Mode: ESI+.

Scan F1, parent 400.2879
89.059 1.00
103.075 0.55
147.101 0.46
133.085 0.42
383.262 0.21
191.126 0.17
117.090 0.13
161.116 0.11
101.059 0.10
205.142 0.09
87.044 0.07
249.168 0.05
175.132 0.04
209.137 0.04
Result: Ion C18H42NO8+, likely [M+NH4]+ of C18H38O8; structure open. Confidence 0.85. Observed at 5.1 min.
Annotated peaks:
  383.262: C18H39O8+ (loss of NH3)
  209.137: C9H21O5+ (loss of C9H21NO3)
  205.142: C10H21O4+ (loss of C8H21NO4)
  191.126: C9H19O4+
  175.132: C9H19O3+
  161.116: C8H17O3+
  147.101: C7H15O3+
  133.085: C6H13O3+
  117.090: C6H13O2+
  103.075: C5H11O2+
  101.059: C5H9O2+
  89.059: C4H9O2+
  87.044: C4H7O2+

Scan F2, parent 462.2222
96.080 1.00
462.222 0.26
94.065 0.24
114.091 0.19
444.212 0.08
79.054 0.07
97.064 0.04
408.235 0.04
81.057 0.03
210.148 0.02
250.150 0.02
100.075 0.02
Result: Candidate ion formulas, none certain: C21H37NO8P+ (90% of fragment height); C26H33NNaO5+ (90% of fragment height). Top candidate: [M+H]+ of C21H36NO8P. Under C21H37NO8P+: fragment formulas: 444.212 C21H35NO7P+, 114.091 C6H12NO+, 97.064 C6H9O+, 96.080 C6H10N+, 94.065 C6H8N+, 79.054 C6H7+. Observed at 5.2 min.

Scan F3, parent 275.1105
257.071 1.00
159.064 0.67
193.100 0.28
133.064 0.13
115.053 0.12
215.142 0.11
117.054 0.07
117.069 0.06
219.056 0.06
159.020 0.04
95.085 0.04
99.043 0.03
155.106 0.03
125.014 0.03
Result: Best ion formula, uncertain: C12H19O7+. The call may need more than this one scan. Much of the strong signal is not assigned to this ion. Observed at 5.6 min.

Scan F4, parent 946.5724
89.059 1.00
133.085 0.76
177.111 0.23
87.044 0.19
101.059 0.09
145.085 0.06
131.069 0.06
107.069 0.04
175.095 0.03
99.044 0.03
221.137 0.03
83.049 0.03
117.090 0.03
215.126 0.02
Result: Ion C41H88NO22+, likely [M+NH4]+ of C41H84O22; structure open. Confidence 0.74. Observed at 5.0 min.
Annotated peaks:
  177.111: C8H17O4+
  145.085: C7H13O3+
  133.085: C6H13O3+
  131.069: C6H11O3+
  101.059: C5H9O2+
  89.059: C4H9O2+
  87.044: C4H7O2+

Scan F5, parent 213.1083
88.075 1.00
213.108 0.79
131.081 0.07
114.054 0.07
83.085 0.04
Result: The ion is C9H18NaO4+. This ion alone may not settle the call. Observed at 5.2 min.

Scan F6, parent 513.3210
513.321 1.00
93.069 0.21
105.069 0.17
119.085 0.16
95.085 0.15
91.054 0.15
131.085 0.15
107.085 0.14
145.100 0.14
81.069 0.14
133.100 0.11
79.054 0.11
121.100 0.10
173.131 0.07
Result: Candidate ion formulas, none certain: C28H49O6S+ (100% of fragment height). Top candidate: [M+H]+ of C28H48O6S. Under C28H49O6S+: main product ions: 173.131 C13H17+, 145.100 C11H13+, 133.100 C10H13+, 131.085 C10H11+, 121.100 C9H13+, 119.085 C9H11+, 107.085 C8H11+, 105.069 C8H9+, 95.085 C7H11+, 93.069 C7H9+, 91.054 C7H7+, 81.069 C6H9+, 79.054 C6H7+. Observed at 5.3 min.

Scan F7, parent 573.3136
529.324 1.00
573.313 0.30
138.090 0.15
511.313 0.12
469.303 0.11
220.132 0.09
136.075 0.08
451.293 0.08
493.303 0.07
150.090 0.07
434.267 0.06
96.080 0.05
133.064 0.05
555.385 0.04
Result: Candidate ion formulas, none certain: C31H45N2O8+ (96% of fragment height). Neutral losses: CO2 to 529.324. Low-mass fragments fit 150.090 C9H12NO+, 138.090 C8H12NO+, 136.075 C8H10NO+, 96.080 C6H10N+. Observed at 5.5 min.

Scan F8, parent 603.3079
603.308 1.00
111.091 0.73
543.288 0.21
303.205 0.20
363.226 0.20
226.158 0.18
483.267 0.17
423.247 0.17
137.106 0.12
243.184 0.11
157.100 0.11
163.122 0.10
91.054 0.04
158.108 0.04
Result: Best ion formula, uncertain: C28H47N2O12+. Confidence 0.56. Observed at 5.4 min.
Annotated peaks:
  603.308: C28H47N2O12+ (precursor)
  543.288: C26H43N2O10+ (loss of C2H4O2)
  483.267: C24H39N2O8+ (loss of C4H8O4)
  423.247: C22H35N2O6+ (loss of C6H12O6)
  363.226: C20H31N2O4+
  303.205: C18H27N2O2+
  243.184: C16H23N2+
  226.158: C16H20N+
  163.122: C10H15N2+
  157.100: C12H13+
  137.106: C8H13N2+
  111.091: C6H11N2+
  91.054: C7H7+

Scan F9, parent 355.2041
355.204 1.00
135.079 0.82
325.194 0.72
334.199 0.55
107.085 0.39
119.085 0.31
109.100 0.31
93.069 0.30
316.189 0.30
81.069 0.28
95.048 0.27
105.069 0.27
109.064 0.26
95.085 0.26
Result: Neutral losses: CH2O to 325.194. Low-mass fragments fit 135.079 C9H11O+, 119.085 C9H11+, 109.100 C8H13+, 109.064 C7H9O+, 107.085 C8H11+, 105.069 C8H9+, 95.085 C7H11+, 95.048 C6H7O+, 93.069 C7H9+, 81.069 C6H9+. Observed at 5.7 min.

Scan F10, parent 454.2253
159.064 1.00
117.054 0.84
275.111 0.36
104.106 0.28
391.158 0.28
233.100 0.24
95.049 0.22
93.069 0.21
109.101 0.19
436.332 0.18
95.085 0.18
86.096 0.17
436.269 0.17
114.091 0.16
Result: Best ion formula, uncertain: C19H36NO11+. Confidence 0.83. Observed at 5.4 min.
Annotated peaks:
  391.158: C17H27O10+ (loss of C2H9NO)
  275.111: C12H19O7+ (loss of C7H17NO4)
  233.100: C10H17O6+
  159.064: C7H11O4+
  117.054: C5H9O3+
  109.101: C8H13+
  95.085: C7H11+
  95.049: C6H7O+
  93.069: C7H9+

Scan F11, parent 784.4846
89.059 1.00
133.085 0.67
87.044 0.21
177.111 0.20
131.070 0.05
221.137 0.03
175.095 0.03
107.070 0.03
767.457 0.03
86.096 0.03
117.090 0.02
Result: [M+NH4]+ of C34H70O18, probably HO-PEG17-OH, OCCOCCOCCOCCOCCOCCOCCOCCOCCOCCOCCOCCOCCOCCOCCOCCOCCO. Confidence 0.87. Observed at 4.9 min.
Candidates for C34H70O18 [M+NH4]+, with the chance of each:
  HO-PEG17-OH, OCCOCCOCCOCCOCCOCCOCCOCCOCCOCCOCCOCCOCCOCCOCCOCCOCCO: 0.87
  none of these: 0.13
Annotated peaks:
  177.111: C8H17O4+
  133.085: C6H13O3+
  131.070: C6H11O3+
  89.059: C4H9O2+
  87.044: C4H7O2+

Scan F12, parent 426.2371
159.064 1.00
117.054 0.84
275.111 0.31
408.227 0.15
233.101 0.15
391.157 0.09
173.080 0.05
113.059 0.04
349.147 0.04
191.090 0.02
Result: Best ion formula, uncertain: C24H32N3O4+. A better scan would help confirm this. Confidence 0.63. Observed at 5.4 min.
Annotated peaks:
  173.080: C8H13O4+
  159.064: C7H11O4+
  117.054: C5H9O3+
  113.059: C6H9O2+

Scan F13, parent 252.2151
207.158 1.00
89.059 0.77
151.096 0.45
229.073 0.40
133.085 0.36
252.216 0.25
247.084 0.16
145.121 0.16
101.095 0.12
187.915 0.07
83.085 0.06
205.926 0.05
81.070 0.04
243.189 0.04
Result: Neutral losses: C2H7N to 207.158. Low-mass fragments fit 151.096 C6H15O4+. Observed at 5.0 min.

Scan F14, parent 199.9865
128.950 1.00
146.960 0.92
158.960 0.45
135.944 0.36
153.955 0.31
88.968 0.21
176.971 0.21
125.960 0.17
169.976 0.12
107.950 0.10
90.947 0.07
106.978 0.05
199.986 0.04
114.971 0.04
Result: Likely inorganic or metal-containing ion. Confidence 0.80. Observed at 5.4 min.

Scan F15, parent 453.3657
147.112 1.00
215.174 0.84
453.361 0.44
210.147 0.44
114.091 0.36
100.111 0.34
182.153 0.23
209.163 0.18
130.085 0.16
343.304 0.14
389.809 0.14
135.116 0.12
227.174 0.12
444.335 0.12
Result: Ion C26H49N2O4+, likely [M+H]+ of C26H48N2O4; structure open. Confidence 0.84. Observed at 5.6 min.
Annotated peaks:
  453.361: C26H49N2O4+ (precursor)
  227.174: C12H23N2O2+
  215.174: C11H23N2O2+
  210.147: C12H20NO2+
  209.163: C12H21N2O+
  182.153: C11H20NO+
  147.112: C6H15N2O2+
  135.116: C10H15+
  130.085: C6H12NO2+
  114.091: C6H12NO+
  100.111: C6H14N+

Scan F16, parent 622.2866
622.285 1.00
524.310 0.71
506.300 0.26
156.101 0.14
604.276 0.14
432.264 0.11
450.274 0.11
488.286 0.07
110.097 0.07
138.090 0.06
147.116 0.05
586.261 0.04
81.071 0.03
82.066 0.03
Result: Neutral losses: H2O to 604.276, H3PO4 to 524.310. Low-mass fragments fit 156.101 C8H14NO2+, 147.116 C11H15+, 138.090 C8H12NO+. Observed at 5.5 min.

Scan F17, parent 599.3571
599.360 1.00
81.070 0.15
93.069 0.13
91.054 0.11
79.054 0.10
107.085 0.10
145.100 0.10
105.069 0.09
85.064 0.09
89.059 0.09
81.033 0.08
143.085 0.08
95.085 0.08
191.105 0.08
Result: Candidate ion formulas, none certain: C32H55O8S+ (100% of fragment height). Low-mass fragments fit 145.100 C11H13+, 143.085 C11H11+, 107.085 C8H11+, 105.069 C8H9+, 95.085 C7H11+, 93.069 C7H9+, 91.054 C7H7+, 89.059 C4H9O2+, 85.064 C5H9O+, 81.070 C6H9+, 81.033 C5H5O+, 79.054 C6H7+. Possible markers: 91.054 (benzyl or tropylium), 89.059 (polyethylene glycol unit). Observed at 5.5 min.

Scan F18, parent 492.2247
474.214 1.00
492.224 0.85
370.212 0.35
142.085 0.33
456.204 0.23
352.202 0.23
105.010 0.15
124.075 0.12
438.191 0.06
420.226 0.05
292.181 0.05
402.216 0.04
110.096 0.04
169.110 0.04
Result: Neutral losses: H2O to 474.214, 2 H2O to 456.204. Low-mass fragments fit 142.085 C7H12NO2+, 124.075 C7H10NO+. Observed at 5.7 min.

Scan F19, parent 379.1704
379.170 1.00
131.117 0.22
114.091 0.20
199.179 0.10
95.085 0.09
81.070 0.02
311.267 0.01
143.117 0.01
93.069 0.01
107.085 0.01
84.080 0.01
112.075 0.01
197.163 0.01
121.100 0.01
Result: The ion is C18H28NaO7+. This ion alone may not settle the call. Observed at 5.6 min.

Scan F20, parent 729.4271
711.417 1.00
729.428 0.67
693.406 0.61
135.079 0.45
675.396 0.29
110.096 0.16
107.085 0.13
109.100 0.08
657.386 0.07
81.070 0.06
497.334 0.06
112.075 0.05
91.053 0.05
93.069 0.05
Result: Ion C40H61N2O10+, likely [M+H]+ of C40H60N2O10; structure open. Confidence 0.76. Observed at 5.1 min.
Annotated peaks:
  729.428: C40H61N2O10+ (precursor)
  711.417: C40H59N2O9+ (loss of H2O)
  693.406: C40H57N2O8+ (loss of 2 H2O)
  675.396: C40H55N2O7+ (loss of 3 H2O)
  657.386: C40H53N2O6+ (loss of H8O4)
  497.334: C30H45N2O4+
  135.079: C9H11O+
  112.075: C6H10NO+
  110.096: C7H12N+
  109.100: C8H13+
  107.085: C8H11+
  93.069: C7H9+
  91.053: C7H7+
  81.070: C6H9+

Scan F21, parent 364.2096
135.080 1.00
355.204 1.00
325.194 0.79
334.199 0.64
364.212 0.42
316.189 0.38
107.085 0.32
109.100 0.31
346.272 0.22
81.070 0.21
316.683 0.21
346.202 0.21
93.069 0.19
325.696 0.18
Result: Best ion formula, uncertain: C20H30NO5+. The call may need more than this one scan. Confidence 0.60. Observed at 5.7 min.
Annotated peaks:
  364.212: C20H30NO5+ (precursor)
  334.199: C19H28NO4+ (loss of CH2O)
  316.189: C19H26NO3+ (loss of CH4O2)
  135.080: C9H11O+
  109.100: C8H13+
  107.085: C8H11+
  93.069: C7H9+
  81.070: C6H9+

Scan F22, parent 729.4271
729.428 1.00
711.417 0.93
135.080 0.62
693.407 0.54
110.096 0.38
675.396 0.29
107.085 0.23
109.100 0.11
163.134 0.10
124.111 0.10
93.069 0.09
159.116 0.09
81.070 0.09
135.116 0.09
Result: Ion C40H61N2O10+, likely [M+H]+ of C40H60N2O10; structure open. Confidence 0.76. Observed at 5.6 min.
Annotated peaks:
  729.428: C40H61N2O10+ (precursor)
  711.417: C40H59N2O9+ (loss of H2O)
  693.407: C40H57N2O8+ (loss of 2 H2O)
  675.396: C40H55N2O7+ (loss of 3 H2O)
  163.134: C11H17N+•
  159.116: C12H15+
  135.116: C10H15+
  135.080: C9H11O+
  124.111: C8H14N+
  110.096: C7H12N+
  109.100: C8H13+
  107.085: C8H11+
  93.069: C7H9+
  81.070: C6H9+

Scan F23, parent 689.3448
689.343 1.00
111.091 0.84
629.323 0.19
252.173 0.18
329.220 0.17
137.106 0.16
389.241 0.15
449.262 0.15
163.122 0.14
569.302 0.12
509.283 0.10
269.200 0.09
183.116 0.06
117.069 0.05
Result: Candidate ion formulas, none certain: C32H53N2O14+ (100% of fragment height). Under C32H53N2O14+: fragments: 629.323 C30H49N2O12+, 569.302 C28H45N2O10+, 509.283 C26H41N2O8+, 449.262 C24H37N2O6+, 389.241 C22H33N2O4+, 329.220 C20H29N2O2+, 269.200 C18H25N2+, 252.173 C18H22N+, 183.116 C14H15+, 163.122 C10H15N2+, 137.106 C8H13N2+, 117.069 C9H9+, 111.091 C6H11N2+. Neutral losses: C2H4O2 to 629.323, C6H12O6 to 509.283. Observed at 5.9 min.

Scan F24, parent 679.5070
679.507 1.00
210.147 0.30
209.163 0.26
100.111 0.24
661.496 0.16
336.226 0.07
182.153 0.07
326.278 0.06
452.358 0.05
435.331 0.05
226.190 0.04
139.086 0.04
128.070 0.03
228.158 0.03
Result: [M+H]+ of C36H66N6O6; a weak lead is O=C1CCCCC(=O)NCCCCCCNC(=O)CCCCC(=O)NCCCCCCNC(=O)CCCCC(=O)NCCCCCCN1 or something close to it. Confidence 0.51. Observed at 5.2 min.
Candidates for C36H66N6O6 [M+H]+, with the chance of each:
  O=C1CCCCC(=O)NCCCCCCNC(=O)CCCCC(=O)NCCCCCCNC(=O)CCCCC(=O)NCCCCCCN1: 0.35
  none of these: 0.65
Annotated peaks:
  679.507: C36H67N6O6+ (precursor)
  661.496: C36H65N6O5+ (loss of H2O)
  435.331: C24H43N4O3+
  336.226: C18H30N3O3+
  326.278: C18H36N3O2+
  228.158: C12H22NO3+
  226.190: C12H24N3O+
  210.147: C12H20NO2+
  209.163: C12H21N2O+
  182.153: C11H20NO+
  139.086: C7H11N2O+
  128.070: C6H10NO2+
  100.111: C6H14N+

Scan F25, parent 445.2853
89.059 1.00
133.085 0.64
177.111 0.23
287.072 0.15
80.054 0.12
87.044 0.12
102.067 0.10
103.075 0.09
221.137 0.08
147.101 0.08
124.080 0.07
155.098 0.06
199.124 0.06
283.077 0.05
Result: Low-mass fragments fit 147.101 C7H15O3+, 133.085 C6H13O3+, 103.075 C5H11O2+, 89.059 C4H9O2+, 87.044 C4H7O2+. Possible markers: 133.085 (polyethylene glycol unit), 89.059 (polyethylene glycol unit). Observed at 5.1 min.

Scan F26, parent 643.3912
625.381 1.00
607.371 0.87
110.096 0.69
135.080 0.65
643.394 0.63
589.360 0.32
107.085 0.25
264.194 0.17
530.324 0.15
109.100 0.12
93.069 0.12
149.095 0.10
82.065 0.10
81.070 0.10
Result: Ion C36H55N2O8+, likely [M+H]+ of C36H54N2O8; structure open. Confidence 0.85. Observed at 5.6 min.
Annotated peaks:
  643.394: C36H55N2O8+ (precursor)
  625.381: C36H53N2O7+ (loss of H2O)
  607.371: C36H51N2O6+ (loss of 2 H2O)
  589.360: C36H49N2O5+ (loss of 3 H2O)
  530.324: C34H44NO4+ (loss of C2H11NO4)
  264.194: C16H26NO2+
  149.095: C10H13O+
  135.080: C9H11O+
  110.096: C7H12N+
  109.100: C8H13+
  107.085: C8H11+
  93.069: C7H9+
  82.065: C5H8N+
  81.070: C6H9+

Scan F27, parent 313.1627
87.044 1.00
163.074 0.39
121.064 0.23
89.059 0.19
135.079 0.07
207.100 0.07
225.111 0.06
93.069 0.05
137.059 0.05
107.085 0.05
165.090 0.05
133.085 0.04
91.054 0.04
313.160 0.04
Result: Ion C16H25O6+, likely [M+H]+ of C16H24O6; structure open. Confidence 0.77. Observed at 5.3 min.
Annotated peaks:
  313.160: C16H25O6+ (precursor)
  225.111: C12H17O4+ (loss of C4H8O2)
  207.100: C12H15O3+ (loss of C4H10O3)
  165.090: C10H13O2+ (loss of C6H12O4)
  163.074: C10H11O2+ (loss of C6H14O4)
  137.059: C8H9O2+ (loss of C8H16O4)
  135.079: C9H11O+ (loss of C7H14O5)
  133.085: C6H13O3+ (loss of C10H12O3)
  121.064: C8H9O+ (loss of C8H16O5)
  107.085: C8H11+
  93.069: C7H9+
  89.059: C4H9O2+
  87.044: C4H7O2+

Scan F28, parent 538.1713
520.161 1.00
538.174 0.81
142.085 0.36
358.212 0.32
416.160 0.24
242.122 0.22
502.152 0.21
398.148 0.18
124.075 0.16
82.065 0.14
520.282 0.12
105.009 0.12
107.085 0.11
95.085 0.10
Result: Candidate ion formulas, none certain: C25H34NO8P2+ (96% of fragment height). Neutral losses: H2O to 520.161, 2 H2O to 502.152. Low-mass fragments fit 142.085 C7H12NO2+, 124.075 C7H10NO+, 107.085 C8H11+, 95.085 C7H11+, 82.065 C5H8N+. Observed at 5.9 min.

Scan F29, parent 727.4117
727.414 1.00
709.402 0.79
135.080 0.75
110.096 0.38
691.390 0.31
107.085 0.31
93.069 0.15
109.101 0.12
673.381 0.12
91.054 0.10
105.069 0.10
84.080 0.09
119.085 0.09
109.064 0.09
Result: Candidate ion formulas, none certain: C40H59N2O10+ (100% of fragment height). Top candidate: [M+H]+ of C40H58N2O10. Under C40H59N2O10+: main product ions: 709.402 C40H57N2O9+, 691.390 C40H55N2O8+, 673.381 C40H53N2O7+, 135.080 C9H11O+, 119.085 C9H11+, 110.096 C7H12N+, 109.101 C8H13+, 109.064 C7H9O+, 107.085 C8H11+, 105.069 C8H9+, 93.069 C7H9+, 91.054 C7H7+, 84.080 C5H10N+. Neutral losses: H2O to 709.402, 2 H2O to 691.390, 3 H2O to 673.381. Observed at 5.8 min.

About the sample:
Source given for the study: environmental samples
Acquired on: Q Exactive
This injection: bloom: 3; setting: BEAST 2018 mesocosm experiment; material: sea spray aerosol
Title: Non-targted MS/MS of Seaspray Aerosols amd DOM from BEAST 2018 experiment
